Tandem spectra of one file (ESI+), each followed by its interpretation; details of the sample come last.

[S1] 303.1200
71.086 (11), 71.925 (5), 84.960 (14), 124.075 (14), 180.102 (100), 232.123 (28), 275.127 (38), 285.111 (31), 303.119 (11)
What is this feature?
Tentative composition C15H20NaO5+. Another ion of the same compound would help confirm this. tR 4.3 min.

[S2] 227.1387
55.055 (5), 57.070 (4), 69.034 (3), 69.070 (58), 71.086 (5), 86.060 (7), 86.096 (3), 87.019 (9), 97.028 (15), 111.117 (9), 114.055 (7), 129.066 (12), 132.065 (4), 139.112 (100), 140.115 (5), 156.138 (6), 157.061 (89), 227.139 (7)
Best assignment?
[M+H]+ of C11H18N2O3, probably pentobarbital, CCCC(C)C1(CC)C(=O)NC(=O)NC1=O. Class: Diazines. Estimated probability 0.80. tR 4.3 min.
Ranked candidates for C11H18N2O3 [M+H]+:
- pentobarbital, CCCC(C)C1(CC)C(=O)NC(=O)NC1=O 80%
- 5-ethyl-5-pentan-3-yl-1,3-diazinane-2,4,6-trione, CCC(CC)C1(CC)C(=O)NC(=O)NC1=O 4%
- Amobarbital, CCC1(CCC(C)C)C(=O)N=C(O)NC1=O 3%
- something else 13%
Peak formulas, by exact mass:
- 55.055: C4H7+ loss of C7H12N2O3
- 69.070: C5H9+ loss of C6H10N2O3
- 71.086: C5H11+ loss of C6H8N2O3
- 86.060: C4H8NO+ loss of C7H11NO2
- 87.019: C2H3N2O2+ loss of C9H16O
- 97.028: C5H5O2+ loss of C6H14N2O
- 111.117: C8H15+ loss of C3H4N2O3
- 114.055: C5H8NO2+ loss of C6H11NO
- 129.066: C5H9N2O2+ loss of C6H10O
- 139.112: C9H15O+ loss of C2H4N2O2
- 156.138: C9H18NO+ loss of C2HNO2
- 157.061: C6H9N2O3+ loss of C5H10
- 227.139: C11H19N2O3+ precursor

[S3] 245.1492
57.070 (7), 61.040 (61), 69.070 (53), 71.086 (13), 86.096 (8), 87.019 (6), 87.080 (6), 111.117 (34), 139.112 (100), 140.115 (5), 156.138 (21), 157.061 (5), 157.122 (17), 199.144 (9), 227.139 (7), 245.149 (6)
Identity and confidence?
Tentatively 2-(carbamoylcarbamoyl)-2-ethyl-3-methylhexanoic acid, CCCC(C)C(CC)(C(=O)O)C(=O)NC(N)=O (C11H20N2O4, [M+H]+). Class: Carboxylic acids and derivatives. Estimated probability 0.67. tR 4.2 min.
Ranked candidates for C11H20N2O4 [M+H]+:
- 2-(carbamoylcarbamoyl)-2-ethyl-3-methylhexanoic acid, CCCC(C)C(CC)(C(=O)O)C(=O)NC(N)=O 67%
- something else 33%
Peak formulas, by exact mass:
- 57.070: C4H9+ loss of C7H12N2O4
- 69.070: C5H9+ loss of C6H12N2O4
- 71.086: C5H11+ loss of C6H10N2O4
- 86.096: C5H12N+ loss of C6H9NO4
- 87.019: C2H3N2O2+ loss of C9H18O2
- 87.080: C5H11O+ loss of C6H10N2O3
- 111.117: C8H15+ loss of C3H6N2O4
- 139.112: C9H15O+ loss of C2H6N2O3
- 156.138: C9H18NO+ loss of C2H3NO3
- 157.061: C6H9N2O3+ loss of C5H12O
- 157.122: C9H17O2+ loss of C2H4N2O2
- 199.144: C10H19N2O2+ loss of CH2O2
- 227.139: C11H19N2O3+ loss of H2O
- 245.149: C11H21N2O4+ precursor

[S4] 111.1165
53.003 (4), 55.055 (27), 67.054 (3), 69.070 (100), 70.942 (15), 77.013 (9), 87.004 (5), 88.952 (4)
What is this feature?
Ion C8H15+, likely [M+H-H2O]+ of C8H16O; structure open. This scan alone may not settle the call. Estimated probability 0.83. tR 4.2 min.
Ranked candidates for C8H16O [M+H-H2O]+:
- 1-Octen-3-ol, C=CC(O)CCCCC 8%
- 2-Octen-4-ol, CC=CC(O)CCCC 5%
- 3-methylhept-1-en-3-ol, C=CC(C)(O)CCCC 3%
- something else 84%
Peak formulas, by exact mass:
- 55.055: C4H7+ loss of C4H8
- 69.070: C5H9+ loss of C3H6

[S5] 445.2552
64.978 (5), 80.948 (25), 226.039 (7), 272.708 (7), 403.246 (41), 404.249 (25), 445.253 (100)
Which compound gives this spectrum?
Tentative composition C24H38NaO6+. tR 4.0 min.

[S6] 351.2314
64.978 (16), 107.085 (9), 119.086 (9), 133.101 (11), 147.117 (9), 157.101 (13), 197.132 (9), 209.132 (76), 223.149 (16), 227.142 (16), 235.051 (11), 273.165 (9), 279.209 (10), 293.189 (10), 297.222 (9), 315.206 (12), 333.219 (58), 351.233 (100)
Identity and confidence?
Tentative composition C24H31O2+. Estimated probability 0.73. tR 4.0 min.
Ranked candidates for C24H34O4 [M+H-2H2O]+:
- 12alpha-hydroxy-3-oxochola-4,6-dien-24-oate, CC(CCC(=O)O)C1CCC2C3C=CC4=CC(=O)CCC4(C)C3CC(O)C12C 14%
- something else 86%
Peak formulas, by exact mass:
- 107.085: C8H11+
- 119.086: C9H11+
- 133.101: C10H13+
- 147.117: C11H15+
- 157.101: C12H13+ loss of C12H18O2
- 197.132: C15H17+ loss of C9H14O2
- 209.132: C16H17+ loss of C8H14O2
- 223.149: C17H19+ loss of C7H12O2
- 227.142: C16H19O+ loss of C8H12O
- 293.189: C21H25O+ loss of C3H6O
- 297.222: C21H29O+ loss of C3H2O
- 351.233: C24H31O2+ precursor

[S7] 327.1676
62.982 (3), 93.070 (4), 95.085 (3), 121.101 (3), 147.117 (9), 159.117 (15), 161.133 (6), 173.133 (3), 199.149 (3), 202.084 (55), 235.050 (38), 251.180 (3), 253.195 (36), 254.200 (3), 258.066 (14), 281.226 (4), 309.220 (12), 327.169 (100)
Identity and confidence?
Tentative composition C17H24N2NaO3+. This scan alone may not settle the call. tR 3.9 min.

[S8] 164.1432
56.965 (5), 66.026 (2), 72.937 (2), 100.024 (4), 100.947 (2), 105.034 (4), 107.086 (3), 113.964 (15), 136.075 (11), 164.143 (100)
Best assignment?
Tentative composition C11H18N+. tR 4.2 min.

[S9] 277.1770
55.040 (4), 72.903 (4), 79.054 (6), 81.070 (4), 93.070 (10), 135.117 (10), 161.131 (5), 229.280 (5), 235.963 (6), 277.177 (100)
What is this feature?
Tentative composition C15H26NaO3+. Estimated probability 0.50. tR 3.9 min.
Peak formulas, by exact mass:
- 79.054: C6H7+ loss of C9H19NaO3
- 81.070: C6H9+ loss of C9H17NaO3
- 93.070: C7H9+ loss of C8H17NaO3
- 135.117: C10H15+ loss of C5H11NaO3
- 277.177: C15H26NaO3+ precursor

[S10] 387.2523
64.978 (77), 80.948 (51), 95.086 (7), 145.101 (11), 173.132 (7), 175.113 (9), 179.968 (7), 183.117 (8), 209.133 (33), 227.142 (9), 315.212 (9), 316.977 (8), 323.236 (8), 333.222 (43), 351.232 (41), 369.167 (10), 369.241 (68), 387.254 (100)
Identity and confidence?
Ion formula C24H35O4+; adduct and structure open. Estimated probability 0.99. tR 4.0 min.
Peak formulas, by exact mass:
- 95.086: C7H11+
- 145.101: C11H13+
- 173.132: C13H17+
- 175.113: C12H15O+
- 183.117: C14H15+
- 209.133: C16H17+ loss of C8H18O4
- 323.236: C23H31O+ loss of CH2O2 + H2O
- 333.222: C24H29O+ loss of 3 H2O
- 351.232: C24H31O2+ loss of 2 H2O
- 369.241: C24H33O3+ loss of H2O
- 387.254: C24H35O4+ precursor

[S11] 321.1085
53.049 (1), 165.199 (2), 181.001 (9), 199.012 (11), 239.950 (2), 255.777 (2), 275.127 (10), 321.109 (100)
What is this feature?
Tentative composition C18H18NaO4+. This scan alone may not settle the call. tR 4.2 min.

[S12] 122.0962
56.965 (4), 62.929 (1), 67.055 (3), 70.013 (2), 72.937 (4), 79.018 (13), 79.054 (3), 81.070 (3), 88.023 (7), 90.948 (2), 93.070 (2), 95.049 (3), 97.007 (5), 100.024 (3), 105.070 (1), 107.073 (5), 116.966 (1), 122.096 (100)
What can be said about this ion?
Ion C8H12N+, likely [M+H]+ of C8H11N; structure open. tR 4.1 min.

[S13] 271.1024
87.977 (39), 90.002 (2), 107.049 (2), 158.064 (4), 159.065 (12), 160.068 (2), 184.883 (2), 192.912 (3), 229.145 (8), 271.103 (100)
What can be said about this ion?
Not annotated. tR 4.0 min.

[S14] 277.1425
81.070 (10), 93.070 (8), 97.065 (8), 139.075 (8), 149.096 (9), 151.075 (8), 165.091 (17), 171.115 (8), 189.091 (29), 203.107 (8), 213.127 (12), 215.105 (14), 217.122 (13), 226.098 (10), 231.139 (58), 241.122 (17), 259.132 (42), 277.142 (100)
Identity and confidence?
Ion C16H21O4+, likely [M+H]+ of C16H20O4; structure open. Estimated probability 0.81. tR 3.9 min.
Ranked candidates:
- CC1=C(C)C(=O)C(CCC2(C)CCC(=O)O2)=C(C)C1=O as [M+H]+ 21%
- CC(=CCC1=C(C)C(=O)C(C)=C(C)C1=O)CCC(=O)O as [M+H]+ 16%
- Tocopheronic acid, CC1=C(C)C(=O)C(CCC(C)(O)CCC(=O)O)=C(C)C1=O as [M+H-H2O]+ 7%
- something else 56%
Peak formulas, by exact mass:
- 81.070: C6H9+ loss of C10H12O4
- 93.070: C7H9+ loss of C9H12O4
- 97.065: C6H9O+ loss of C10H12O3
- 139.075: C8H11O2+ loss of C8H10O2
- 149.096: C10H13O+ loss of C6H8O3
- 151.075: C9H11O2+ loss of C7H10O2
- 165.091: C10H13O2+ loss of C6H8O2
- 189.091: C12H13O2+ loss of C4H8O2
- 203.107: C13H15O2+ loss of C3H6O2
- 213.127: C15H17O+ loss of CH2O2 + H2O
- 217.122: C14H17O2+ loss of C2H4O2
- 226.098: C15H14O2+•
- 241.122: C16H17O2+ loss of 2 H2O
- 259.132: C16H19O3+ loss of H2O
- 277.142: C16H21O4+ precursor

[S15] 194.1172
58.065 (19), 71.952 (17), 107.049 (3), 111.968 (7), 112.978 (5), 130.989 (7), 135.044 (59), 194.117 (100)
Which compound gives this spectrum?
Ion C11H16NO2+, likely [M]+ of C11H16NO2; structure open. Estimated probability 0.81. tR 4.1 min.
Ranked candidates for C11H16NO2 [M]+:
- (4-carboxyphenyl)methyl-trimethylazanium, C[N+](C)(C)Cc1ccc(C(=O)O)cc1 48%
- (3-carboxyphenyl)methyl-trimethylazanium, C[N+](C)(C)Cc1cccc(C(=O)O)c1 3%
- something else 49%
Peak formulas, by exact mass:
- 58.065: C3H8N+ loss of C8H8O2
- 107.049: C7H7O+ loss of C4H9NO
- 135.044: C8H7O2+ loss of C3H9N
- 194.117: C11H16NO2+ precursor

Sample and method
Organism: Rattus
Acquired on: Q Exactive
Preparation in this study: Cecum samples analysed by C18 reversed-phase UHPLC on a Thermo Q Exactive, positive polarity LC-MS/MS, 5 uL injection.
Material: cecum
Method: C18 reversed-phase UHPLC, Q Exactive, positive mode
Dataset: SEED - Rat Cecum
Accession: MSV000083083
